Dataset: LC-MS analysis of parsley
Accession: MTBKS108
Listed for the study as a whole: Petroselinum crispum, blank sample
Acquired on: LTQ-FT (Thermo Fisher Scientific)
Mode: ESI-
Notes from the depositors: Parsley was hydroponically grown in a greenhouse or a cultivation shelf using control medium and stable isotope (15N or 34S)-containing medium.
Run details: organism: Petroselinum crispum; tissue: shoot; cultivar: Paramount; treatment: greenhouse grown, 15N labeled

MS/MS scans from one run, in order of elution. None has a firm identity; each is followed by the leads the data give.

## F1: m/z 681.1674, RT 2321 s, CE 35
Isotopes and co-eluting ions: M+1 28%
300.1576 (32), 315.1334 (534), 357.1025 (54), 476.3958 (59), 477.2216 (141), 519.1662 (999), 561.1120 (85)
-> Best ion formula, uncertain: C30H33O18-. This scan alone may not settle the call.
Annotated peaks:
- 357.1025 C12H21O12-
- 561.1120 C22H25O17-

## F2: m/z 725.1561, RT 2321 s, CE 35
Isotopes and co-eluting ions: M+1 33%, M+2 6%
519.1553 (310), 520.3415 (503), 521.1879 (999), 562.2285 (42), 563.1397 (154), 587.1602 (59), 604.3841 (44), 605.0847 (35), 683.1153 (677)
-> Best ion formula, uncertain: C31H33O20-. This scan alone may not settle the call. Some main peaks are unassigned, so the spectrum may be mixed.

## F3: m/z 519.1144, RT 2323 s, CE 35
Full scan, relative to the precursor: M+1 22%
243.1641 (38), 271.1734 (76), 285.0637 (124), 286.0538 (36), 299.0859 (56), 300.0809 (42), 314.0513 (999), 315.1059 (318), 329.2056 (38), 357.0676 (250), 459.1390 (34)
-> Best ion formula, uncertain: C24H23O13-. This scan alone may not settle the call.

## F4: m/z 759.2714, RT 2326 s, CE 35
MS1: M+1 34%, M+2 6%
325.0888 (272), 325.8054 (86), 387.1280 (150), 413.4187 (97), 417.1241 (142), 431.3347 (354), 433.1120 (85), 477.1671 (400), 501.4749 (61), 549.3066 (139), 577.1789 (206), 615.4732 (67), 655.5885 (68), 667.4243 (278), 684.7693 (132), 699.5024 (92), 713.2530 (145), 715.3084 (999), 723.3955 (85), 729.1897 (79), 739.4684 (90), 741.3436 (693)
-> Best ion formula, uncertain: C34H47O19-. This scan alone may not settle the call. Some main peaks are unassigned, so the spectrum may be mixed.

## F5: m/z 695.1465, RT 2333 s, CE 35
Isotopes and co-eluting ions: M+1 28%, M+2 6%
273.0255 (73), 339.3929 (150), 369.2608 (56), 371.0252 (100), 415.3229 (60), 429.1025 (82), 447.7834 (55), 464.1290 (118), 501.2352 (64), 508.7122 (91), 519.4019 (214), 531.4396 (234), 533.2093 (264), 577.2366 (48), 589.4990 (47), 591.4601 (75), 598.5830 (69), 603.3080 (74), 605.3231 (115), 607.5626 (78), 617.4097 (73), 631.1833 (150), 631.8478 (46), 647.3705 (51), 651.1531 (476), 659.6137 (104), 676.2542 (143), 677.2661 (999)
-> Best ion formula, uncertain: C30H31O19-. Some main peaks are unassigned, so the spectrum may be mixed.

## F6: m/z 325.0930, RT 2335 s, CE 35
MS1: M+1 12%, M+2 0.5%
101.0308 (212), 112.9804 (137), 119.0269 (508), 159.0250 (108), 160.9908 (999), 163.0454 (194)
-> Best ion formula, uncertain: C15H17O8-. This scan alone may not settle the call. Some main peaks are unassigned, so the spectrum may be mixed.

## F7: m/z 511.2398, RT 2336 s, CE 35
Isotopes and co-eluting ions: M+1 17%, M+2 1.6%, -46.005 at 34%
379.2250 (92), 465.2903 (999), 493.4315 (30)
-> Ion formula C22H39O13-; adduct and structure open. This scan alone may not settle the call. Some main peaks are unassigned, so the spectrum may be mixed.

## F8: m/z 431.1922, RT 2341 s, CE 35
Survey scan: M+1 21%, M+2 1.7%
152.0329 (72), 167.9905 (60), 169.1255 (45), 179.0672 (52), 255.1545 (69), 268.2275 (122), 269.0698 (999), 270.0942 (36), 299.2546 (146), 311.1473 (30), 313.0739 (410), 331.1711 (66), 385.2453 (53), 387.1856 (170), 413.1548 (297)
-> Best ion formula, uncertain: C20H31O10-. This scan alone may not settle the call. Some main peaks are unassigned, so the spectrum may be mixed.

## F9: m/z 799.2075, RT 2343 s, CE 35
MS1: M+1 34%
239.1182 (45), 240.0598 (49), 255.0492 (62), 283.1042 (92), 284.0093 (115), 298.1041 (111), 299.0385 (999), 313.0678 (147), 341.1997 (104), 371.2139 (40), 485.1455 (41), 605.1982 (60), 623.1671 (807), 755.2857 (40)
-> Best ion formula, uncertain: C38H39O19-. This scan alone may not settle the call.

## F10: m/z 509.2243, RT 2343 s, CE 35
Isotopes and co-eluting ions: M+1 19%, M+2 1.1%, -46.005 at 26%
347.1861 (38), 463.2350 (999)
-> Best ion formula, uncertain: C22H37O13-. This scan alone may not settle the call. Some main peaks are unassigned, so the spectrum may be mixed.

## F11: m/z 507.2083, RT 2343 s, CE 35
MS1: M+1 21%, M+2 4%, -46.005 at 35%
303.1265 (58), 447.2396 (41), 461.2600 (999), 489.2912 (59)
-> Best ion formula, uncertain: C22H35O13-. This scan alone may not settle the call. Some main peaks are unassigned, so the spectrum may be mixed.

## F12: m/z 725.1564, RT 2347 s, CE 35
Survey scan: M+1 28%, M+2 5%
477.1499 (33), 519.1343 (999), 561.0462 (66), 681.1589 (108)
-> Formula: undetermined. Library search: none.

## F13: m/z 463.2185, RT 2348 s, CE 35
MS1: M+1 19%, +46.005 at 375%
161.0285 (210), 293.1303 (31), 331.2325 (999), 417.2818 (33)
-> Best ion formula, uncertain: C21H35O11-. Another ion of the same compound would help confirm this. Some main peaks are unassigned, so the spectrum may be mixed.

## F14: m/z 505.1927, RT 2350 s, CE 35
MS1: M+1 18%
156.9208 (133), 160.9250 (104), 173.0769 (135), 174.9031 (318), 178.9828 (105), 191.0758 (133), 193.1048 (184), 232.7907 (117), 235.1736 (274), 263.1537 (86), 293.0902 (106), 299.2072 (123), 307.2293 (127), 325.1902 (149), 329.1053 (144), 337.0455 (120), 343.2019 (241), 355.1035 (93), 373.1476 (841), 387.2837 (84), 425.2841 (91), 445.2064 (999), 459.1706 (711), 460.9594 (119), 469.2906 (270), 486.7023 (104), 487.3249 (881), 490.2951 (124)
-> Best ion formula, uncertain: C22H33O13-. This scan alone may not settle the call. Some main peaks are unassigned, so the spectrum may be mixed.

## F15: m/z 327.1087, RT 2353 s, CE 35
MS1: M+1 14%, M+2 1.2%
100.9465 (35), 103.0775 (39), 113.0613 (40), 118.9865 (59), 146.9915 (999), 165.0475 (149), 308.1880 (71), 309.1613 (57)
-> Best ion formula, uncertain: C15H19O8-. This scan alone may not settle the call. Some main peaks are unassigned, so the spectrum may be mixed.

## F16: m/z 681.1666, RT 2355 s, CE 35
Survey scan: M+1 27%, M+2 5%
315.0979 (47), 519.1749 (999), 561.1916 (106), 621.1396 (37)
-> Best ion formula, uncertain: C30H33O18-. This scan alone may not settle the call.

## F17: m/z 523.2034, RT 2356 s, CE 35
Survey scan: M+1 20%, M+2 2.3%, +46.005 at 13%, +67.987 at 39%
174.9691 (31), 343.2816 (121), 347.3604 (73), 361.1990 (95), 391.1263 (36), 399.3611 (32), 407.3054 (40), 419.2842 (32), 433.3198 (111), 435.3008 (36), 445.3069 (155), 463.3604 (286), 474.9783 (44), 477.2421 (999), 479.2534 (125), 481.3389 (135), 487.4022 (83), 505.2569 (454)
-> Best ion formula, uncertain: C22H35O14-. Another ion of the same compound would help confirm this. Some main peaks are unassigned, so the spectrum may be mixed.

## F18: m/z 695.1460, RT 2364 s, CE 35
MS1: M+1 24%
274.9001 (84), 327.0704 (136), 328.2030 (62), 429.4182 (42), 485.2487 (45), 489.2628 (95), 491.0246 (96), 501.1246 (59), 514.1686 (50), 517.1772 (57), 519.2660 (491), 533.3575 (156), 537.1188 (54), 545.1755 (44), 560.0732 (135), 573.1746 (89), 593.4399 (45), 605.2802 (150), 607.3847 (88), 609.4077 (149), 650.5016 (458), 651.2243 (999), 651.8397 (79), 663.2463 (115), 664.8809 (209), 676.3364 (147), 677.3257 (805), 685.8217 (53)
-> Best ion formula, uncertain: C30H31O19-. This scan alone may not settle the call. Some main peaks are unassigned, so the spectrum may be mixed.

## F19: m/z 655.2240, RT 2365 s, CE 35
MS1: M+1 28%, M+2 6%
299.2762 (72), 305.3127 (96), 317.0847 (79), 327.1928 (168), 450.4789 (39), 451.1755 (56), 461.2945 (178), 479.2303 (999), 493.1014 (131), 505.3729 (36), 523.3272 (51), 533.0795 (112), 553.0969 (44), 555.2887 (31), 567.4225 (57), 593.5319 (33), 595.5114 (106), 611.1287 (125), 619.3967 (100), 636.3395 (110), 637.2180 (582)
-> Best ion formula, uncertain: C30H39O16-.
